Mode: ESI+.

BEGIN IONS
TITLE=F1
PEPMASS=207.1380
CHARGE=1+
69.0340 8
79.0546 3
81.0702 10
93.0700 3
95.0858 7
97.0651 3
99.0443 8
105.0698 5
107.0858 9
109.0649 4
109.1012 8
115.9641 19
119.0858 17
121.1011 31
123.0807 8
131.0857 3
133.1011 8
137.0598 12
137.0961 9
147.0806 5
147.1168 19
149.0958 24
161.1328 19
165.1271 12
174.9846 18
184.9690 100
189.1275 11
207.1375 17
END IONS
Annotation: Low-mass fragments fit 161.1328 C12H17+, 137.0961 C9H13O+, 123.0807 C8H11O+, 119.0858 C9H11+, 109.1012 C8H13+, 107.0858 C8H11+, 99.0443 C5H7O2+, 95.0858 C7H11+, 81.0702 C6H9+, 69.0340 C4H5O+. Elutes at 3.0 min.

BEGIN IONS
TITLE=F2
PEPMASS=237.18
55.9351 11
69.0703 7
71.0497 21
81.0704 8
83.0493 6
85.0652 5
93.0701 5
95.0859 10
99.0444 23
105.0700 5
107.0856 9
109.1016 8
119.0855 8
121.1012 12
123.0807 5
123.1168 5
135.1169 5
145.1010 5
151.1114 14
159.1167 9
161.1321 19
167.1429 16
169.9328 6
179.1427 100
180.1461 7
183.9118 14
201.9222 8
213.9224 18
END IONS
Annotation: Unknown. Elutes at 3.0 min.

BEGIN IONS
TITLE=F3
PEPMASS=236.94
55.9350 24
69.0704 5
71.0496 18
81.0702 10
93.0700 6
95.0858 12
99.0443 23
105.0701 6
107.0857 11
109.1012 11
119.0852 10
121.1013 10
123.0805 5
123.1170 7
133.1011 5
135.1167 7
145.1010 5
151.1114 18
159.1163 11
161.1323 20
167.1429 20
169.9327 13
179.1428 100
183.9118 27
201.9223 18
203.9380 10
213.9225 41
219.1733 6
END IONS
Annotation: Likely iron adduct ion: FeC9H6O2Cl+. Estimated probability 0.80. Elutes at 3.1 min.

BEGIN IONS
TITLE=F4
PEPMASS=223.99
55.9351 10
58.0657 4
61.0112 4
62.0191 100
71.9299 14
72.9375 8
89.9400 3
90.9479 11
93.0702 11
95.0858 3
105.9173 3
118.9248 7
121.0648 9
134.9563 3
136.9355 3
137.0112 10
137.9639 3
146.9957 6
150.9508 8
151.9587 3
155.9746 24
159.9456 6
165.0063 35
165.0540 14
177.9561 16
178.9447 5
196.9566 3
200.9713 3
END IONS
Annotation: Reads as inorganic or metal-containing ion. This scan alone may not settle the call. Estimated probability 0.78. Elutes at 3.1 min.

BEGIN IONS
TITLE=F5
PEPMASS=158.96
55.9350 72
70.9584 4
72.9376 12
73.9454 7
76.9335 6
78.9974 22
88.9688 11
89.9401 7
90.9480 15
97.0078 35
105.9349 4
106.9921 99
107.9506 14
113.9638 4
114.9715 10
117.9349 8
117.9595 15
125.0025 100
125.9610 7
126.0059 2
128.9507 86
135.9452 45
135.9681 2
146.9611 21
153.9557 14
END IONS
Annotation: Reads as inorganic or metal-containing ion. Estimated probability 0.80. Elutes at 3.1 min.

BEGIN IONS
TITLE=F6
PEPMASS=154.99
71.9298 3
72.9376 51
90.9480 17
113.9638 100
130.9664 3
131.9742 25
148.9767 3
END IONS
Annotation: Reads as inorganic or metal-containing ion. Estimated probability 0.80. Elutes at 3.2 min.

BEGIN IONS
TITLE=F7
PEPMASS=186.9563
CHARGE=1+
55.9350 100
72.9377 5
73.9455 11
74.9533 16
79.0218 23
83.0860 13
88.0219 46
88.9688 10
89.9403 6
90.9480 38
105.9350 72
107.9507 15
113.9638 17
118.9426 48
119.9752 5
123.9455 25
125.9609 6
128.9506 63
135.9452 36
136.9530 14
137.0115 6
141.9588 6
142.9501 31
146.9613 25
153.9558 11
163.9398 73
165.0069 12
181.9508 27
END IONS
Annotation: Reads as inorganic or metal-containing ion. Estimated probability 0.80. Elutes at 3.2 min.

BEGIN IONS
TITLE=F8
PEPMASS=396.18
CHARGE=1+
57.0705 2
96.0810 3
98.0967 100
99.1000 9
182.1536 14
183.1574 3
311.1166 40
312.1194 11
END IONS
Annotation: Low-mass fragments fit 98.0967 C6H12N+. Elutes at 3.2 min.

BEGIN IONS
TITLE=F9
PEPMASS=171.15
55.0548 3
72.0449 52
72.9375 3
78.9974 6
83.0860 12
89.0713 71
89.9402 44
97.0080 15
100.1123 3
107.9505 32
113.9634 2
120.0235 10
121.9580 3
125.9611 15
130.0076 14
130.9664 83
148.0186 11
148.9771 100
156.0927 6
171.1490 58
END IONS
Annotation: Low-mass fragments fit 89.0713 C3H9N2O+, 83.0860 C6H11+, 72.0449 C3H6NO+. Elutes at 3.2 min.

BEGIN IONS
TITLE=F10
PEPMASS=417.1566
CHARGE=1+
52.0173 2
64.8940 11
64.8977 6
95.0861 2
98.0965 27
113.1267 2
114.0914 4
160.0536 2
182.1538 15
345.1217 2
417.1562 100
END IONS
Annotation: Low-mass fragments fit 114.0914 C6H12NO+, 98.0965 C6H12N+, 95.0861 C7H11+. Elutes at 3.2 min.

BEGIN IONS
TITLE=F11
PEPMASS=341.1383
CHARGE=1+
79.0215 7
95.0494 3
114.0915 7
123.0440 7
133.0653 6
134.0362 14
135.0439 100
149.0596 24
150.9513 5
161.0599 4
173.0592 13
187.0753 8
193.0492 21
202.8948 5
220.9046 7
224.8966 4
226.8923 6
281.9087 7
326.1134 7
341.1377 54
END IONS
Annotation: Low-mass fragments fit 123.0440 C7H7O2+, 114.0915 C6H12NO+. Elutes at 3.2 min.

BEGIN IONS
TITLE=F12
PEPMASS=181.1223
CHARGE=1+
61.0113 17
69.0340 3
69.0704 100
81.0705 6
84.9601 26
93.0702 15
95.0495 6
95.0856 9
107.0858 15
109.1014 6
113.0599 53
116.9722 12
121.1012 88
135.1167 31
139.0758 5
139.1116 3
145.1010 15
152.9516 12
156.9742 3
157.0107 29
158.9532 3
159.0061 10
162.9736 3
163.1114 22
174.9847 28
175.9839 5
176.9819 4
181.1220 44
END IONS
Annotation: Low-mass fragments fit 139.0758 C8H11O2+, 113.0599 C6H9O2+, 109.1014 C8H13+, 107.0858 C8H11+, 95.0856 C7H11+, 95.0495 C6H7O+, 93.0702 C7H9+, 81.0705 C6H9+, 69.0704 C5H9+. Elutes at 3.2 min.

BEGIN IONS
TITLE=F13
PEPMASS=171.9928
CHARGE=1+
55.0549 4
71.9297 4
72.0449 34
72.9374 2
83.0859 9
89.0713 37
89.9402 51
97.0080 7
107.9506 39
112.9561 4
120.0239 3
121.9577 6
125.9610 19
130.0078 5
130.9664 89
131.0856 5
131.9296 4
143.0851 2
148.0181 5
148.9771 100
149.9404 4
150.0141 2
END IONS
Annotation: Reads as inorganic or metal-containing ion. Estimated probability 0.80. Elutes at 3.2 min.

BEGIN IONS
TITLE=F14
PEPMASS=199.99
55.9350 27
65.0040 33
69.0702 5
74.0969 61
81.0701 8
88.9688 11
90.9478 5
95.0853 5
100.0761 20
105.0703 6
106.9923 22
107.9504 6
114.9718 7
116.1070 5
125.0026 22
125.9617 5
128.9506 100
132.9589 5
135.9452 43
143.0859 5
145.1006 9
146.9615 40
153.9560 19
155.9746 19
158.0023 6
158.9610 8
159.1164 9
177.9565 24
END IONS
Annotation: Likely iron adduct ion: FeC4H13O3Cl+. Estimated probability 0.94. Elutes at 3.3 min.

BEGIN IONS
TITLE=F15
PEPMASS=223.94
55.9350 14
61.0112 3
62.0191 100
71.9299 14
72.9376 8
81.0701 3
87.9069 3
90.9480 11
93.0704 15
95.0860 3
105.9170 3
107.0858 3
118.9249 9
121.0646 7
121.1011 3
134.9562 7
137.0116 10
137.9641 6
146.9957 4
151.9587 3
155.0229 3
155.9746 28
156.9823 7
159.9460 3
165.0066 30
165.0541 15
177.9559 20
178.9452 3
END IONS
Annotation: No confident match or formula. Elutes at 3.3 min.

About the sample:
Organism or sample type: Euphorbiaceae
Mass spectrometer: Q-Exactive Plus
Preparation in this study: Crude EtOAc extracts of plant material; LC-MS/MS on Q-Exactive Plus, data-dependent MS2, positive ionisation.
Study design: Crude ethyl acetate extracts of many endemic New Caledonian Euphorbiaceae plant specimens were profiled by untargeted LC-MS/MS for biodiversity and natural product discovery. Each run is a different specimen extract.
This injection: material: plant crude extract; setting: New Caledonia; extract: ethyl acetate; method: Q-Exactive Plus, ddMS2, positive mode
Study: New Caledonian Euphorbiaceae part2
